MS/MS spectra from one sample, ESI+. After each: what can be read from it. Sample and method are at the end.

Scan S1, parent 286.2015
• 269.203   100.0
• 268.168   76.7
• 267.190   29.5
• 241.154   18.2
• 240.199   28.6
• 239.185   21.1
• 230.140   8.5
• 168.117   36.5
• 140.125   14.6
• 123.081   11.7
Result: Best ion formula, uncertain: C15H28NO4+. Much of the strong signal is not assigned to this ion. Elutes at 2.8 min.

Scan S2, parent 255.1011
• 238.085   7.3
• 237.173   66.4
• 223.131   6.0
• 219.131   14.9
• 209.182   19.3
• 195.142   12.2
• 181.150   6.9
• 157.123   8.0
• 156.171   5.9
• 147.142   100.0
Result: Best ion formula, uncertain: C8H19N2O5S+. A better scan would help confirm this. Much of the strong signal is not assigned to this ion. Elutes at 2.8 min.

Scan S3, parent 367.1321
• 349.234   5.2
• 335.161   14.4 "C17H23N2O5+ loss of S"
• 321.190   1.5
• 232.059   4.7
• 208.104   18.0
• 160.067   100.0
• 114.059   2.8
Result: [M+H]+ of C17H22N2O5S; best candidate, uncertain: COC(=O)C(NC(=O)Cc1ccccc1)C1NC(C(=O)O)C(C)(C)S1. A better scan would help confirm this. Elutes at 2.8 min.
Ranked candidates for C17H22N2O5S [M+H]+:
- COC(=O)C(NC(=O)Cc1ccccc1)C1NC(C(=O)O)C(C)(C)S1: 0.67
- not listed: 0.33

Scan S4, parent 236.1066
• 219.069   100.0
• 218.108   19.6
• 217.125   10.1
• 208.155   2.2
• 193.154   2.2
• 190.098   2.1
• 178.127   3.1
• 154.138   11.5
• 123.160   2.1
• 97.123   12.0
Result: Candidate ion formulas, none certain: C16H14NO+ 0.31. Elutes at 2.9 min.

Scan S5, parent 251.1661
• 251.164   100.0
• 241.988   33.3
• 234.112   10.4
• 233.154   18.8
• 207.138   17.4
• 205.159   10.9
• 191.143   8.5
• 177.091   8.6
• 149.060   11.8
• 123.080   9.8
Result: Not annotated. Elutes at 3.0 min.

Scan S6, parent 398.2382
• 266.107   22.6
• 173.081   6.8 "C8H13O4+"
• 160.097   100.0 "C7H14NO3+"
• 133.086   10.7 "C6H13O3+"
• 126.022   12.7
• 125.060   6.5 "C7H9O2+"
• 116.071   10.4
• 103.039   39.3 "C4H7O3+"
• 99.044   9.5 "C5H7O2+"
• 97.065   6.8 "C6H9O+"
Result: Best ion formula, uncertain: C17H36NO9+. Another ion of the same compound would help confirm this. Elutes at 3.2 min.

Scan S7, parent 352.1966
• 278.174   34.8
• 220.134   30.8 "C13H18NO2+"
• 164.107   35.4 "C10H14NO+"
• 140.143   100.0 "C9H18N+"
• 131.070   76.5 "C6H11O3+"
• 123.080   38.7 "C8H11O+"
• 113.060   47.8 "C6H9O2+"
• 101.060   72.1 "C5H9O2+"
• 99.044   72.4 "C5H7O2+"
• 97.065   73.1 "C6H9O+"
Result: Best ion formula, uncertain: C15H30NO8+. This spectrum alone may not be enough to confirm it. Elutes at 3.3 min.

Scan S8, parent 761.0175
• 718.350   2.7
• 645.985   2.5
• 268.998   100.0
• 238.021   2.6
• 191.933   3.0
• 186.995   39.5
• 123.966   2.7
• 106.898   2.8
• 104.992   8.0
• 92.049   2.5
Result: Probably not a sample metabolite as such: salt cluster ion, C18H27O18Na10+. Elutes at 3.4 min.

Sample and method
Species: Homo sapiens
Mass spectrometer: LTQ Orbitrap Velos
Study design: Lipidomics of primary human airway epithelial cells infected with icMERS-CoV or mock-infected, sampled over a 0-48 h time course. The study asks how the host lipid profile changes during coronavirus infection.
Treatment: mock infection
Material: primary human airway epithelial cells
Time: 36 h
Method: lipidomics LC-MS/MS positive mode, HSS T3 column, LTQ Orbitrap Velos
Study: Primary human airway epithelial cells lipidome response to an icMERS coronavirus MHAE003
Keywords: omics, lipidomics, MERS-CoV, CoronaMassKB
